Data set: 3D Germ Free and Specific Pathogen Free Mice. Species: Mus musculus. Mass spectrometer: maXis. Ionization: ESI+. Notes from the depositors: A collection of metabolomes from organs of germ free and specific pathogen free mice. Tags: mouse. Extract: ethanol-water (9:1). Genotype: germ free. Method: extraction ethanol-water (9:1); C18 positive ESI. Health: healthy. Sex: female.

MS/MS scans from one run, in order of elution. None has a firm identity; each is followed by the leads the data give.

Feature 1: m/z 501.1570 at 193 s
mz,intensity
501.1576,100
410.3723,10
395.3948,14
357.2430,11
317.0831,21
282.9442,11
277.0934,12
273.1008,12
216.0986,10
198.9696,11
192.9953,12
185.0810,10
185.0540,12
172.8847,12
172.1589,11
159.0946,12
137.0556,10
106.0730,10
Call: Ion formula probably C20H30NaO13+. Another ion of the same compound would help confirm this.

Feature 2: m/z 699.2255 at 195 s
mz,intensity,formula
492.8992,24,
488.5003,25,
483.0501,24,
437.9039,24,
420.4687,23,
373.1069,21,
359.8327,20,
351.1233,30,
350.1155,100,
329.0145,21,
327.1530,25,
285.1454,22,
251.0027,24,
179.0786,22,
174.0560,53,C10H8NO2+
161.0493,21,C4H9N4OS+
106.0697,48,
79.0642,27,
Call: Ion formula probably C32H39N6O8S2+. Estimated probability 0.74.

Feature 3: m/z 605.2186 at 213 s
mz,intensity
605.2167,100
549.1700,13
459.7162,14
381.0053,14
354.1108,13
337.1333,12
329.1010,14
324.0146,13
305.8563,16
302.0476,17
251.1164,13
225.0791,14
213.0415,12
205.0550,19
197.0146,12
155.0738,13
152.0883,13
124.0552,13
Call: Composition C28H38NaO13+; not identified further. Another ion of the same compound would help confirm this.

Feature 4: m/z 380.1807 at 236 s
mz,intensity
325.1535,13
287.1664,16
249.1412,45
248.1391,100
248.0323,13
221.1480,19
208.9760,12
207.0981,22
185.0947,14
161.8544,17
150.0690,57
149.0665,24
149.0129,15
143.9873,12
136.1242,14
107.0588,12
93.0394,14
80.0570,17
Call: Ion formula probably C18H26N3O6+.

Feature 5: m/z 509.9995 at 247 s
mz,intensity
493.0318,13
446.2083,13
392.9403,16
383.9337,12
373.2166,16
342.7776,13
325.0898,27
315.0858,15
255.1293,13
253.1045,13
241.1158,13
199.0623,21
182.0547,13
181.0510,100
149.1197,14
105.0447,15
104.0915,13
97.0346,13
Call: Low-mass fragments fit 105.0447 C6H5N2+. Formula: undetermined. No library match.

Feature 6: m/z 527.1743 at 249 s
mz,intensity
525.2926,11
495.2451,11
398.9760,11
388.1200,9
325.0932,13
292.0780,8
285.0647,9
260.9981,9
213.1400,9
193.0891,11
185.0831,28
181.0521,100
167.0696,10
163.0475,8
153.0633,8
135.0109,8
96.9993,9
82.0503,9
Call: Ion formula probably C24H31O13+. This scan alone may not settle the call. Much of the strong signal is not assigned to this ion.

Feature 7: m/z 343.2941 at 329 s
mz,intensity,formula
271.1238,6,
259.0944,9,
243.0179,9,
241.2579,7,
241.2351,14,
240.2321,100,C15H30NO+
223.1301,6,
216.9324,8,
211.0184,7,
183.1757,10,
167.0980,6,
161.9910,7,
159.0722,6,
153.0631,7,
135.0850,7,
110.9832,6,
95.0944,8,
90.9122,7,
Call: Ion formula probably C19H39N2O3+. Estimated probability 0.90.

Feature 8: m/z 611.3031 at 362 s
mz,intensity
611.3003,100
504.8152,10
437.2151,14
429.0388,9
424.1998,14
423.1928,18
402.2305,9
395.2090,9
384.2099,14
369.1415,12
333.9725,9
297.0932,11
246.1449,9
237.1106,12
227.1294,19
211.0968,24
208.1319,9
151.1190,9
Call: Composition C29H48NaO12+; not identified further. Another ion of the same compound would help confirm this.

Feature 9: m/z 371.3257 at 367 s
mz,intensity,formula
324.3294,6,
270.2713,8,
269.2661,31,
268.2643,100,C17H34NO+
261.1106,5,
251.1097,6,
213.0240,6,
212.2124,5,
211.2024,6,
209.8965,6,
194.2095,6,
191.2320,7,
190.0546,7,
161.0612,6,
113.1398,7,
95.0943,13,
85.1083,6,
81.0774,6,
Call: Ion formula probably C21H43N2O3+. Estimated probability 0.77.

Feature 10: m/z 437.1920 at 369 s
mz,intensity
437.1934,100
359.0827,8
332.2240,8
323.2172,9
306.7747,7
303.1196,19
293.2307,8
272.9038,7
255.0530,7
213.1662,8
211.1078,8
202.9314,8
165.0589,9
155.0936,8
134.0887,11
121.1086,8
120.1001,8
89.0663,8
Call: Ion formula probably C24H30NaO6+. This scan alone may not settle the call.

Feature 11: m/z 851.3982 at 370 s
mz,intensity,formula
807.9908,20,
725.2656,6,
639.0316,7,
611.3192,5,
565.3919,7,
542.1075,6,
438.1957,20,
437.1921,100,
434.7647,8,
415.2164,5,C17H35O11+
405.2503,7,C20H37O8+
401.1949,8,
401.0754,5,
382.4005,6,
335.1398,7,C23H20NaO+
221.0830,5,
189.1132,6,C9H17O4+
163.1492,5,
Call: Ion formula probably C48H60NaO12+. This scan alone may not settle the call. Estimated probability 0.71.

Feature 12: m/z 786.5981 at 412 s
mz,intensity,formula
783.4417,12,
600.5029,8,
570.2280,9,
543.2744,7,
538.9832,8,
536.1810,7,
522.3840,7,
371.1515,8,
355.1609,7,
343.1492,9,
311.0194,8,
297.8785,8,
265.1444,8,C15H21O4+
231.1312,8,
213.1256,9,C8H22O4P+
185.0812,11,
184.0762,100,C12H10NO+
129.0932,7,
Call: Ion formula probably C44H85NO8P+. Estimated probability 0.83.

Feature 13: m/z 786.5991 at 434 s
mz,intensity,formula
466.6726,10,
443.1943,16,
436.0797,11,
399.2186,9,
371.1725,10,
365.1385,23,
360.2288,11,C18H35NO4P+
313.3551,11,
211.1425,11,
197.2295,10,
185.0830,15,C12H11NO+•
184.0755,100,C12H10NO+
166.0897,11,
165.0921,9,
148.0972,11,C6H14NO3+
126.0557,9,C6H8NO2+
89.0644,10,
86.1051,13,
Call: Ion formula probably C44H85NO8P+. Likely class: Glycerophospholipids. Estimated probability 0.84.

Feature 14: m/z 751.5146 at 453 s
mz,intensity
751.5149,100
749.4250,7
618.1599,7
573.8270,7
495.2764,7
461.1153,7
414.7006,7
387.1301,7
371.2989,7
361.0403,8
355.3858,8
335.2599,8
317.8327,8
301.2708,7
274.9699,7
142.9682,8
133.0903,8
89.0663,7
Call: Ion formula probably C37H76NaO13+. Another ion of the same compound would help confirm this.

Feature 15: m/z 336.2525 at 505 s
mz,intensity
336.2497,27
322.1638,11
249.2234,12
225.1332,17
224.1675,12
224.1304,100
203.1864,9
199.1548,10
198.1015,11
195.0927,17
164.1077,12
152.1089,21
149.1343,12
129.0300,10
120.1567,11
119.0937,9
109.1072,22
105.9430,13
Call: Composition C20H34NO3+; not identified further. Much of the strong signal is not assigned to this ion.
